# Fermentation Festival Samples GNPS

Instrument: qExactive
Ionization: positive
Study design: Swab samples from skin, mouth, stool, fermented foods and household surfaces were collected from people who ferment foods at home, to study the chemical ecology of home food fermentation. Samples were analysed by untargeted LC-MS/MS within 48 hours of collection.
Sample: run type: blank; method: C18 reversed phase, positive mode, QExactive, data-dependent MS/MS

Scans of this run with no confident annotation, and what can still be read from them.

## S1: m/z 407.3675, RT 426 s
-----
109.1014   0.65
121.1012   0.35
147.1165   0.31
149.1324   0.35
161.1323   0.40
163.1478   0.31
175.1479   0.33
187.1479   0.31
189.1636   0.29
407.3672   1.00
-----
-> Fragments with one fitting formula: 163.1478 C12H19+, 161.1323 C12H17+, 149.1324 C11H17+, 147.1165 C11H15+, 109.1014 C8H13+. No formula scored well. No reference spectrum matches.

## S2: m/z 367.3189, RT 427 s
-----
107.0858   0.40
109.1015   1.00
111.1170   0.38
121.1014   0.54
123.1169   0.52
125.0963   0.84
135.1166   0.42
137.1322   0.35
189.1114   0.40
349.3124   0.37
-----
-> Fragments with one fitting formula: 137.1322 C10H17+, 135.1166 C10H15+, 125.0963 C8H13O+, 123.1169 C9H15+, 111.1170 C8H15+, 109.1015 C8H13+, 107.0858 C8H11+. No formula scored well. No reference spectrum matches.

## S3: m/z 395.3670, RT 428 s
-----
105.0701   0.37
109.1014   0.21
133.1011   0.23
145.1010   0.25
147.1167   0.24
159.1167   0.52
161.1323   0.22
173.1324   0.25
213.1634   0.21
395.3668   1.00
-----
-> Fragments with one fitting formula: 173.1324 C13H17+, 161.1323 C12H17+, 159.1167 C12H15+, 147.1167 C11H15+, 145.1010 C11H13+, 133.1011 C10H13+, 109.1014 C8H13+, 105.0701 C8H9+. No formula scored well. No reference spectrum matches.

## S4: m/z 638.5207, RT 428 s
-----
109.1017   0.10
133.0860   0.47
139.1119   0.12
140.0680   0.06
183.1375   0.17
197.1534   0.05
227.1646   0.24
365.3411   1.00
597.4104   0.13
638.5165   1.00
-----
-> Fragments with one fitting formula: 139.1119 C9H15O+, 133.0860 C6H13O3+, 109.1017 C8H13+. Commonly read as 133.0860 (polyethylene glycol unit), though other structures fit. No formula scored well. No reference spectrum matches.

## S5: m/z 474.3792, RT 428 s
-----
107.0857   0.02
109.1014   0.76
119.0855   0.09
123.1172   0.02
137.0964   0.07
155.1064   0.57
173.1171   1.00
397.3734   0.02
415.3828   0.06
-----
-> Fragments with one fitting formula: 137.0964 C9H13O+, 119.0855 C9H11+, 109.1014 C8H13+. No formula scored well. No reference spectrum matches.

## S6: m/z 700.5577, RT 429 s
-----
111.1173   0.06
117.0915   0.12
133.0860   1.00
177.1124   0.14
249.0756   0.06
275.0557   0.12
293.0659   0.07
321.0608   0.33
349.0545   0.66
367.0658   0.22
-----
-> Fragments with one fitting formula: 133.0860 C6H13O3+, 117.0915 C6H13O2+, 111.1173 C8H15+. Commonly read as 133.0860 (polyethylene glycol unit), though other structures fit. No formula scored well. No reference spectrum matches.

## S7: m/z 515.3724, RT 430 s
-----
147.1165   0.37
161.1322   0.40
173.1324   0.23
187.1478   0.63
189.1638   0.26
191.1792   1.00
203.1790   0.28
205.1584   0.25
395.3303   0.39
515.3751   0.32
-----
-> Fragments with one fitting formula: 173.1324 C13H17+, 161.1322 C12H17+, 147.1165 C11H15+. No formula scored well. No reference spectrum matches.

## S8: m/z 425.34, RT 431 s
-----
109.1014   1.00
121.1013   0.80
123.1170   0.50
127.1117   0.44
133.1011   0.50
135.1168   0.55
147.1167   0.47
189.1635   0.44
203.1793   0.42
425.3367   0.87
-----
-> Fragments with one fitting formula: 147.1167 C11H15+, 135.1168 C10H15+, 133.1011 C10H13+, 127.1117 C8H15O+, 123.1170 C9H15+, 109.1014 C8H13+. No formula scored well. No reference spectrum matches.

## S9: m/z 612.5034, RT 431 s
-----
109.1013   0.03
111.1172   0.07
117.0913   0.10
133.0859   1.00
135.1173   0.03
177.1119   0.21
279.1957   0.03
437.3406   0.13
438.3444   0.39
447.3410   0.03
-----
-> Fragments with one fitting formula: 133.0859 C6H13O3+, 117.0913 C6H13O2+, 111.1172 C8H15+. Commonly read as 133.0859 (polyethylene glycol unit), though other structures fit. No formula scored well. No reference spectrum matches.

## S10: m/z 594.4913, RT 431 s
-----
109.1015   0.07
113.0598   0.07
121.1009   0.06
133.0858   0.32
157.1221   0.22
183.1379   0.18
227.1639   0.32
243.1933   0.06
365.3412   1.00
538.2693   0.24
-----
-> Fragments with one fitting formula: 113.0598 C6H9O2+, 109.1015 C8H13+. No formula scored well. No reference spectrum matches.

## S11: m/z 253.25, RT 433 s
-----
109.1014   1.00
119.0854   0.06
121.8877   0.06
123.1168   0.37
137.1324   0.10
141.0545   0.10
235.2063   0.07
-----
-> No formula scored well. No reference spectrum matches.

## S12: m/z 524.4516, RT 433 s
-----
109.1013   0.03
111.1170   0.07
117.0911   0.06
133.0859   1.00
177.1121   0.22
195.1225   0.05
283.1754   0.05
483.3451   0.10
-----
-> Fragments with one fitting formula: 133.0859 C6H13O3+, 117.0911 C6H13O2+, 111.1170 C8H15+. Commonly read as 133.0859 (polyethylene glycol unit), though other structures fit. No formula scored well. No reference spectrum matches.

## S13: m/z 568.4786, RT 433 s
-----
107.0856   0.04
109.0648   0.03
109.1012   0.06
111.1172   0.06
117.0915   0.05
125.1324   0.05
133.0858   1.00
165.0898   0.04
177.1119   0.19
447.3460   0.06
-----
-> Fragments with one fitting formula: 133.0858 C6H13O3+, 111.1172 C8H15+, 109.1012 C8H13+. Commonly read as 133.0858 (polyethylene glycol unit), though other structures fit. No formula scored well. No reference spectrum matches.

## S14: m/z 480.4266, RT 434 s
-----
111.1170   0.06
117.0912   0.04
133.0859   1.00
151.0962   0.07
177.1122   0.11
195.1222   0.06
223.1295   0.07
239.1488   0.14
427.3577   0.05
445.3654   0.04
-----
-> Fragments with one fitting formula: 133.0859 C6H13O3+, 111.1170 C8H15+. Commonly read as 133.0859 (polyethylene glycol unit), though other structures fit. No formula scored well. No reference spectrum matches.

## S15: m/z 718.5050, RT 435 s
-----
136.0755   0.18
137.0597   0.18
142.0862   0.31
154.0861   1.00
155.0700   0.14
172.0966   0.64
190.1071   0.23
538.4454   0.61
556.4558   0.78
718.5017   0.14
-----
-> Fragments with one fitting formula: 142.0862 C7H12NO2+. No formula scored well. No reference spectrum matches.

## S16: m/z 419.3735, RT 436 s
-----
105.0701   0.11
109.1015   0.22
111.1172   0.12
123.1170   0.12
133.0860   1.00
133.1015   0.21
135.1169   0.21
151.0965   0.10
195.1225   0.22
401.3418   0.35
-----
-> Fragments with one fitting formula: 135.1169 C10H15+, 133.1015 C10H13+, 133.0860 C6H13O3+, 123.1170 C9H15+, 111.1172 C8H15+, 109.1015 C8H13+, 105.0701 C8H9+. Commonly read as 133.0860 (polyethylene glycol unit), though other structures fit. No formula scored well. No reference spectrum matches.

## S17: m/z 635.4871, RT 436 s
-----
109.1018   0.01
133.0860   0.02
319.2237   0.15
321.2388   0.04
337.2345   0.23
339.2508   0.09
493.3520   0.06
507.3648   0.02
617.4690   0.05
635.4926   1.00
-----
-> Fragments with one fitting formula: 133.0860 C6H13O3+, 109.1018 C8H13+. No formula scored well. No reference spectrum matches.

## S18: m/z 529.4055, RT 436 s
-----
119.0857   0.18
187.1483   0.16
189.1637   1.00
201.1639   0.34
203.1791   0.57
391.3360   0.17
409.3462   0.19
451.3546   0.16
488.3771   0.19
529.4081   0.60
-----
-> Fragments with one fitting formula: 119.0857 C9H11+. No formula scored well. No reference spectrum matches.

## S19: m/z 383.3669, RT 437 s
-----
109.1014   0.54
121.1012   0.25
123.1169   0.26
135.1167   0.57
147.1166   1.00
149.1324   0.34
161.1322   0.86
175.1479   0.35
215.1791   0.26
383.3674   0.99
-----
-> Fragments with one fitting formula: 161.1322 C12H17+, 149.1324 C11H17+, 147.1166 C11H15+, 135.1167 C10H15+, 123.1169 C9H15+, 109.1014 C8H13+. No formula scored well. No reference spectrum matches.

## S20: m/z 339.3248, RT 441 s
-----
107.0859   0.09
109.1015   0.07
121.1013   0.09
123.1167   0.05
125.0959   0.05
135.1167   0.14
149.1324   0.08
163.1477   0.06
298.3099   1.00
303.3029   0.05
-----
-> Fragments with one fitting formula: 135.1167 C10H15+, 109.1015 C8H13+, 107.0859 C8H11+. No formula scored well. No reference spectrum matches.

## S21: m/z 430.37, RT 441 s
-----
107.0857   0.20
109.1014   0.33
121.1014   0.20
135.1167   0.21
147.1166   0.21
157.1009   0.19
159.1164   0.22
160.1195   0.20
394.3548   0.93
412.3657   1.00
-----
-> Fragments with one fitting formula: 159.1164 C12H15+, 157.1009 C12H13+, 147.1166 C11H15+, 135.1167 C10H15+, 109.1014 C8H13+, 107.0857 C8H11+. No formula scored well. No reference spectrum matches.

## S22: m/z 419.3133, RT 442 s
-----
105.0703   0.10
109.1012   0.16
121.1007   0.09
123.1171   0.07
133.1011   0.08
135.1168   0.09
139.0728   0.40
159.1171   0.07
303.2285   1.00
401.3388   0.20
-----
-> Fragments with one fitting formula: 159.1171 C12H15+, 135.1168 C10H15+, 133.1011 C10H13+, 123.1171 C9H15+, 109.1012 C8H13+, 105.0703 C8H9+. No formula scored well. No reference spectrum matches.

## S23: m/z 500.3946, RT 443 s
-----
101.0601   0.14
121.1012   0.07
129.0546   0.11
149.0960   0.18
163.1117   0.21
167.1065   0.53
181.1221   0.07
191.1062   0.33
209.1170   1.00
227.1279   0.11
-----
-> Fragments with one fitting formula: 163.1117 C11H15O+, 149.0960 C10H13O+, 129.0546 C6H9O3+, 101.0601 C5H9O2+. No formula scored well. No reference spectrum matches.

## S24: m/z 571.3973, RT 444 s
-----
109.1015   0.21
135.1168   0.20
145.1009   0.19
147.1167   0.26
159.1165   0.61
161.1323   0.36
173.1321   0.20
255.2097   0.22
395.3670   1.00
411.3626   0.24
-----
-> Fragments with one fitting formula: 173.1321 C13H17+, 161.1323 C12H17+, 159.1165 C12H15+, 147.1167 C11H15+, 145.1009 C11H13+, 135.1168 C10H15+, 109.1015 C8H13+. No formula scored well. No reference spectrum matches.

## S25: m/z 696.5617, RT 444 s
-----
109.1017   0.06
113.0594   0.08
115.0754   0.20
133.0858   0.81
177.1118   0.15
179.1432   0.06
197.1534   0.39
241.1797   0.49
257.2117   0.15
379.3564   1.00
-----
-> Fragments with one fitting formula: 115.0754 C6H11O2+, 109.1017 C8H13+. No formula scored well. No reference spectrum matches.

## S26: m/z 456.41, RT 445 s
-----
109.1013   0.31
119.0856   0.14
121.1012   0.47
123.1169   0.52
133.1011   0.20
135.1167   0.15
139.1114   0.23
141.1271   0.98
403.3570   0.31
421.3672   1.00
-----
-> Fragments with one fitting formula: 135.1167 C10H15+, 133.1011 C10H13+, 123.1169 C9H15+, 119.0856 C9H11+, 109.1013 C8H13+. No formula scored well. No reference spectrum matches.

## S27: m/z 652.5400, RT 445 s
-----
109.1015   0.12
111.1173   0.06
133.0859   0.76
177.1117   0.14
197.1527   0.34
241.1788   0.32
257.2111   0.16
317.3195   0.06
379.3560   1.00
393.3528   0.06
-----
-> Fragments with one fitting formula: 133.0859 C6H13O3+, 111.1173 C8H15+, 109.1015 C8H13+. Commonly read as 133.0859 (polyethylene glycol unit), though other structures fit. No formula scored well. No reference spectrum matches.

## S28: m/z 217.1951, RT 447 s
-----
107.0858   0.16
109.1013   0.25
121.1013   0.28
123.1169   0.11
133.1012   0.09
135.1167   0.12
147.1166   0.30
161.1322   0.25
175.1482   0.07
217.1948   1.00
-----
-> The ion at 109.1013 would be the monomer if this is a proton-bound dimer. Fragments with one fitting formula: 161.1322 C12H17+, 147.1166 C11H15+, 135.1167 C10H15+, 133.1012 C10H13+, 123.1169 C9H15+, 109.1013 C8H13+, 107.0858 C8H11+. No formula scored well. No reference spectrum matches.

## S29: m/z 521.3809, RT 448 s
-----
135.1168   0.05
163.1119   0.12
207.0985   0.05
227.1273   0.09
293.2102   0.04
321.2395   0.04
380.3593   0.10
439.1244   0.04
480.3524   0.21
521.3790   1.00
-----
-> Fragments with one fitting formula: 163.1119 C11H15O+, 135.1168 C10H15+. No formula scored well. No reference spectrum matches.

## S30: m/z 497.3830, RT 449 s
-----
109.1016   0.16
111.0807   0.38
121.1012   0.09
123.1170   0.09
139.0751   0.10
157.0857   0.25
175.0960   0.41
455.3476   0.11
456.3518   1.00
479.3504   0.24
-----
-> Fragments with one fitting formula: 123.1170 C9H15+, 111.0807 C7H11O+, 109.1016 C8H13+. No formula scored well. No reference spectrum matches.

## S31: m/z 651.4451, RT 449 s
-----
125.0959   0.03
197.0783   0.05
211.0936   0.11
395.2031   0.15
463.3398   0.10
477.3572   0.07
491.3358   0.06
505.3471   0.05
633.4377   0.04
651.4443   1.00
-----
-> No formula scored well. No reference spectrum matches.

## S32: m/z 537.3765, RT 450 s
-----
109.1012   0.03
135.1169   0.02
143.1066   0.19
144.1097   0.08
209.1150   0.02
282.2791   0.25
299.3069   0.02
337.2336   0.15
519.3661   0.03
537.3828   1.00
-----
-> Fragments with one fitting formula: 143.1066 C8H15O2+, 135.1169 C10H15+, 109.1012 C8H13+. No formula scored well. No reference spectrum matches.

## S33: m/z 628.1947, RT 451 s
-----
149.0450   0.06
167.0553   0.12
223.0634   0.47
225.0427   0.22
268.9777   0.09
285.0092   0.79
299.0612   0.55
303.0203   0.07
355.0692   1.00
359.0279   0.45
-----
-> Likely siloxane background ion. Estimated probability 0.95.

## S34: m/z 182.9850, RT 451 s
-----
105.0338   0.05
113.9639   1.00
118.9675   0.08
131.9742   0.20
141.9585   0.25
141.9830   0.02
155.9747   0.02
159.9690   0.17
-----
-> Likely inorganic or metal-containing ion. Estimated probability 0.80.
